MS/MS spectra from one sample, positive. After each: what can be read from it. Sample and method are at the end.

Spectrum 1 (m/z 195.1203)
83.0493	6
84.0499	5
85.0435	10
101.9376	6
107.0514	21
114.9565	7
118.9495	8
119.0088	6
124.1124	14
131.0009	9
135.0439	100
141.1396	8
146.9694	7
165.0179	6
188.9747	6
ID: Ion formula probably C11H16NO2+. The selected precursor is its M+1 isotope peak. (p = 0.61). Retention 2.0 min.

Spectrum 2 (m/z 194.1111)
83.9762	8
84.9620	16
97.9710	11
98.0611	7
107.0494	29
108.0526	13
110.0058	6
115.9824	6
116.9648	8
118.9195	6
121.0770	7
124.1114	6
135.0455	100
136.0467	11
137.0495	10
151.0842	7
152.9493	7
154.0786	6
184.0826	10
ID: No formula scored well. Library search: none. Retention 2.9 min.

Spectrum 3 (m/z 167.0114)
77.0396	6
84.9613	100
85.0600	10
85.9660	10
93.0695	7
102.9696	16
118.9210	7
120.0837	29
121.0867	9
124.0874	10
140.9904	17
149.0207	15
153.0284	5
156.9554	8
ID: Likely inorganic or metal-containing ion. (p = 0.80). Retention 3.3 min.

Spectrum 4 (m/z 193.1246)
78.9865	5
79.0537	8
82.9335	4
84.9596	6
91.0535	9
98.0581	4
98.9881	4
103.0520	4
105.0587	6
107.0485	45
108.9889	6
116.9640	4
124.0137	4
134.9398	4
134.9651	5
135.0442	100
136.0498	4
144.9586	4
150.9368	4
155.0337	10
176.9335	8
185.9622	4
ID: No formula scored well. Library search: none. Retention 3.6 min.

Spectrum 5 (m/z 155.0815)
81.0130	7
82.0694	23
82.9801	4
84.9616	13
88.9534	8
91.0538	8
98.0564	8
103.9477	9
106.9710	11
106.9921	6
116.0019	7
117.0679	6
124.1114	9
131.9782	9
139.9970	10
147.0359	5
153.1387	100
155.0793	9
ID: Ion formula probably C7H11N2O2+. Some main peaks are unassigned, so the spectrum may be mixed. Retention 4.0 min.

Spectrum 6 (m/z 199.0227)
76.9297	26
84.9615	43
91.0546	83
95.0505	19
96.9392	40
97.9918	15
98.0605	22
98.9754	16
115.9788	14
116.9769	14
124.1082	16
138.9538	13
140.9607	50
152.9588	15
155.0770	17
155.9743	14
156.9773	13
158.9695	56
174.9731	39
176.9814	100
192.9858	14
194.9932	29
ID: Likely inorganic or metal-containing ion. (p = 0.65). Retention 4.2 min.

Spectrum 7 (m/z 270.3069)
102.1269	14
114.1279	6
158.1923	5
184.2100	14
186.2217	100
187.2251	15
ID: No formula scored well. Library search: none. Retention 5.5 min.

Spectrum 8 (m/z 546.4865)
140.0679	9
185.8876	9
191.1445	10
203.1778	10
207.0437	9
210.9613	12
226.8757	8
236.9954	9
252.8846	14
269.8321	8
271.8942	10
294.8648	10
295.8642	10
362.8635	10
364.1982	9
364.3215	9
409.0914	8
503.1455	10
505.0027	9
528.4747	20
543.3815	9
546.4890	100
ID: Ion formula probably C35H64NO3+. This scan alone may not settle the call. Retention 6.6 min.

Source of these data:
MS platform: maXis
Study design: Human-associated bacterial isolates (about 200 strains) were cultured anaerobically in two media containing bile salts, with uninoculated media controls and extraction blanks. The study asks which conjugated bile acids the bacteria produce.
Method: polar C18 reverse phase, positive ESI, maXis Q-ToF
Run type: blank
Data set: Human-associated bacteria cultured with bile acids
